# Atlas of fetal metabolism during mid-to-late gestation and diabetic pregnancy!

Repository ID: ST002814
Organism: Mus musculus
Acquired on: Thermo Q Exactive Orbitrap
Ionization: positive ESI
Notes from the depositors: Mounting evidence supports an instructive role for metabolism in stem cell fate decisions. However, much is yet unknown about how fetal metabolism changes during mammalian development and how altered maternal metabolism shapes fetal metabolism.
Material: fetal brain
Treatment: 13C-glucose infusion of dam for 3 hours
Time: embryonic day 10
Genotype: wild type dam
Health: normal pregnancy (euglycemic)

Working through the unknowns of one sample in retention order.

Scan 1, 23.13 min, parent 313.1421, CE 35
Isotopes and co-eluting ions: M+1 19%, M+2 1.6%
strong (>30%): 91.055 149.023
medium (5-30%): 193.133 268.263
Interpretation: Likely Benzyl butyl phthalate, CCCCOC(=O)c1ccccc1C(=O)OCc1ccccc1 or a close isomer (C19H20O4, [M+H]+). Likely class: Benzene and substituted derivatives.
Peaks:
  91.055 C7H7+
  149.023 C8H5O3+ loss of C11H16O
Structure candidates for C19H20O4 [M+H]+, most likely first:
  Benzyl butyl phthalate, CCCCOC(=O)c1ccccc1C(=O)OCc1ccccc1 (86%)
  something else (14%)

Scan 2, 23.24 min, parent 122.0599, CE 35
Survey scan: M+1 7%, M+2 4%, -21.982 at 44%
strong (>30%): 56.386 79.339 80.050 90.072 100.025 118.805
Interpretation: Tentative composition C7H8NO+. Some main peaks are unassigned, so the spectrum may be mixed.

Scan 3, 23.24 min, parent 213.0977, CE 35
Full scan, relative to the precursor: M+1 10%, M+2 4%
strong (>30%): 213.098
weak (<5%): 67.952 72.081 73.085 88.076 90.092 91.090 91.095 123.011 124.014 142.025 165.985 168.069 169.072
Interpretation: Composition C7H18NO4S+; not identified further. What was isolated is the M+1 isotope of that ion.

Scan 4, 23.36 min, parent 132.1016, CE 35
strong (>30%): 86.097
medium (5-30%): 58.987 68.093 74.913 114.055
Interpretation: Ion C6H14NO2+, likely [M+H]+ of C6H13NO2; structure open. Likely class: Carboxylic acids and derivatives. The spectrum may be mixed.
Peaks:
  86.097 C5H12N+ loss of CH2O2
Structure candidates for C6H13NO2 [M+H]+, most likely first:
  Isoleucine, CCC(C)C(N)C(=O)O (27%)
  Leucine, CC(C)CC(N)C(=O)O (6%)
  something else (67%)

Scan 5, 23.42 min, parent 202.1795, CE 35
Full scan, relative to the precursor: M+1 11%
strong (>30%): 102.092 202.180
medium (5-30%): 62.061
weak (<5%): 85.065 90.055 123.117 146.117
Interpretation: [M+H]+ of C11H23NO2, probably 4-Hydroxy-1-(2-hydroxyethyl)-2,2,6,6-tetramethylpiperidine, CC1(C)CC(O)CC(C)(C)N1CCO. Likely class: Piperidines.
Peaks:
  62.061 C2H8NO+ loss of C9H16O
  85.065 C5H9O+ loss of C6H15NO
  102.092 C5H12NO+ loss of C6H12O
  123.117 C9H15+ loss of C2H9NO2
  146.117 C7H16NO2+ loss of C4H8
  202.180 precursor
Structure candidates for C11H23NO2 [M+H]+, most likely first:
  4-Hydroxy-1-(2-hydroxyethyl)-2,2,6,6-tetramethylpiperidine, CC1(C)CC(O)CC(C)(C)N1CCO (78%)
  1-(2-hydroxyethyl)-2,2,5,6-tetramethylpiperidin-4-ol, CC1C(O)CC(C)(C)N(CCO)C1C (4%)
  1-(2-hydroxyethyl)-2,2,5,5-tetramethylpiperidin-4-ol, CC1(C)CN(CCO)C(C)(C)CC1O (4%)
  something else (14%)

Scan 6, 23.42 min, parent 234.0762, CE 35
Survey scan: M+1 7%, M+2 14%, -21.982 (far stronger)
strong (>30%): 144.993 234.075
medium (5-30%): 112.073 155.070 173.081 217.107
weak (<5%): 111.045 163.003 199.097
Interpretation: [M+Na]+ of C7H17NO4S; best candidate, uncertain: C[N+](C)(CCO)CCCS(=O)(=O)[O-]. Likely class: Organic sulfonic acids and derivatives.
Peaks:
  112.073 C4H11NNaO+ loss of C3H6O3S
  144.993 C3H6NaO3S+ loss of C4H11NO
  234.075 precursor
Structure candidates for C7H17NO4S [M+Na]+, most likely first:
  C[N+](C)(CCO)CCCS(=O)(=O)[O-] (59%)
  something else (41%)

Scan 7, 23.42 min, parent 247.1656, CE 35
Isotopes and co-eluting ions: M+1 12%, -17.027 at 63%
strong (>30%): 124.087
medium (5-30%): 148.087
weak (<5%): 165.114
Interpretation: Tentative composition C12H19N6+.
Peaks:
  124.087 C6H10N3+ loss of C6H9N3
  148.087 C8H10N3+ loss of C4H9N3
  165.114 C8H13N4+ loss of C4H6N2

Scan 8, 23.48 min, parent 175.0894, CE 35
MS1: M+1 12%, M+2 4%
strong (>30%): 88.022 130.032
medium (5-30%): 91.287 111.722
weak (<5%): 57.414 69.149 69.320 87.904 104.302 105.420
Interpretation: Tentative composition C7H15N2OS+.
Peaks:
  88.022 C3H6NS+ loss of C4H9NO
  130.032 C5H8NOS+ loss of C2H7N
Structure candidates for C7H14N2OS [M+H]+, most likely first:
  N,N-dimethylmorpholine-4-carbothioamide, CN(C)C(=S)N1CCOCC1 (35%)
  something else (65%)

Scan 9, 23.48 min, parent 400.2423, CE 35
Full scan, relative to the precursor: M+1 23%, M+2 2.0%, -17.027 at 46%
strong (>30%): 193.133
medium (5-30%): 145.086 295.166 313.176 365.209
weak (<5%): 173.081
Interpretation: Formula candidates: C19H34N3O6+, score 0.55. If right, neutral C19H33N3O6, [M+H]+. If C19H34N3O6+: assigned ions: 365.209 C19H29N2O5+, 313.176 C15H25N2O5+, 295.166 C15H23N2O4+, 193.133 C11H17N2O+, 145.086 C7H13O3+. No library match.

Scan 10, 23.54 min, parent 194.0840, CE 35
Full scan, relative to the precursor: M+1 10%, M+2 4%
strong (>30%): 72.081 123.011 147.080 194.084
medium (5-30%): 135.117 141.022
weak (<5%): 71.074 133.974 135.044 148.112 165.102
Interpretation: Ion C7H16NO3S+, likely [M+H-H2O]+ of C7H17NO4S; structure open. A better scan would help confirm this.
Peaks:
  72.081 C4H10N+ loss of C3H6O3S
  123.011 C3H7O3S+ loss of C4H9N
  194.084 precursor
Structure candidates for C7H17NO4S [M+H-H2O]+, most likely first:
  3-[2-hydroxypropyl(methyl)amino]propane-1-sulfonic acid, CC(O)CN(C)CCCS(=O)(=O)O (32%)
  something else (68%)

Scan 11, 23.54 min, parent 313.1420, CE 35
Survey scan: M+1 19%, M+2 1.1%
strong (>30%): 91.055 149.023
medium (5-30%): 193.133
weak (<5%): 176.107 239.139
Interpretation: Likely Benzyl butyl phthalate, CCCCOC(=O)c1ccccc1C(=O)OCc1ccccc1 or a close isomer (C19H20O4, [M+H]+). Likely class: Benzene and substituted derivatives.
Peaks:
  91.055 C7H7+
  149.023 C8H5O3+ loss of C11H16O
Structure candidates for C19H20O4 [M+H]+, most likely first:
  Benzyl butyl phthalate, CCCCOC(=O)c1ccccc1C(=O)OCc1ccccc1 (86%)
  something else (14%)

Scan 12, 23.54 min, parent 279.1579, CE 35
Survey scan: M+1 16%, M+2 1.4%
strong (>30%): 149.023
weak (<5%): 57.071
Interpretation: Ion C16H23O4+, likely [M+H]+ of C16H22O4; structure open. Likely class: Benzene and substituted derivatives.
Peaks:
  149.023 C8H5O3+ loss of C8H18O
Structure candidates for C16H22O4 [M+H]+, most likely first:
  Dibutyl phthalate, CCCCOC(=O)c1ccccc1C(=O)OCCCC (30%)
  Diisobutyl phthalate, CC(C)COC(=O)c1ccccc1C(=O)OCC(C)C (6%)
  MEHP, CCCCC(CC)COC(=O)c1ccccc1C(=O)O (4%)
  something else (60%)

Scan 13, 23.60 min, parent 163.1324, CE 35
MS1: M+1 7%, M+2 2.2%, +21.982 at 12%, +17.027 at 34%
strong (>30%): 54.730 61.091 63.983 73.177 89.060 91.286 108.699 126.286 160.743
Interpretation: Ion C8H19O3+, likely [M+H]+ of C8H18O3; structure open. Some main peaks are unassigned, so the spectrum may be mixed.

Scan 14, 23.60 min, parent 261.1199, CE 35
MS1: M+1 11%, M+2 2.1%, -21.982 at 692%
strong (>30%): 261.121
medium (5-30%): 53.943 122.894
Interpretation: Composition C12H18N2NaO3+; not identified further. Another ion of the same compound would help confirm this.

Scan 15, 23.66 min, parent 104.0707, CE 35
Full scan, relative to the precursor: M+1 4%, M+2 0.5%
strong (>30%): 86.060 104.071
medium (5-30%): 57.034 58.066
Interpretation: [M+H]+ of C4H9NO2; best candidate, uncertain: 3-aminoisobutanoic acid, CC(CN)C(=O)O.
Peaks:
  57.034 C3H5O+ loss of CH5NO
  58.066 C3H8N+ loss of CH2O2
  86.060 C4H8NO+ loss of H2O
  104.071 precursor
Structure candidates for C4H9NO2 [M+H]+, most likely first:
  3-aminoisobutanoic acid, CC(CN)C(=O)O (62%)
  something else (38%)
